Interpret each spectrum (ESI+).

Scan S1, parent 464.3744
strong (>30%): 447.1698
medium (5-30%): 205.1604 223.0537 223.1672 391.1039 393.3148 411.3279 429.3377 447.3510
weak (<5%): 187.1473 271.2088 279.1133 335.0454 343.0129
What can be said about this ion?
Ion formula probably C28H50NO4+. This scan alone may not settle the call. Observed at 86 s.

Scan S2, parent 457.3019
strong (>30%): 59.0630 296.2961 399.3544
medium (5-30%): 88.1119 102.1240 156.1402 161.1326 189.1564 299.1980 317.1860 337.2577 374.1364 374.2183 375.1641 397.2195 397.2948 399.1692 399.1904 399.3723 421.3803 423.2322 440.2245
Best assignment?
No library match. No formula scored well. Fragments with one fitting formula: 161.1326 C12H17+, 88.1119 C5H14N+. Observed at 91 s.

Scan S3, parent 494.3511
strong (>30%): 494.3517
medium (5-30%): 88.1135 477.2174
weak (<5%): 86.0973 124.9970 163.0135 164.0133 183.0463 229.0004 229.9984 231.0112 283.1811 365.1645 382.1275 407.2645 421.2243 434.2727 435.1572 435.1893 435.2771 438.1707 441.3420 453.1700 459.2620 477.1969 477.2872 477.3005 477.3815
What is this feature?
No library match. No formula scored well. Precursor loses C3H9N to 435.2771. Fragments with one fitting formula: 86.0973 C5H12N+. Observed at 106 s.

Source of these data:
Sample origin: Homo sapiens
Study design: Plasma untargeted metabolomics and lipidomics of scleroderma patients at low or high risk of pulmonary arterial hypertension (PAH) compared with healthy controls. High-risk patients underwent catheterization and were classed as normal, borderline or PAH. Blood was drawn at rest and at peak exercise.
Sample metadata: treatment: peak exercise; material: plasma; method: reversed-phase LC-MS, positive mode, QTOF; clinical group: healthy control
Study: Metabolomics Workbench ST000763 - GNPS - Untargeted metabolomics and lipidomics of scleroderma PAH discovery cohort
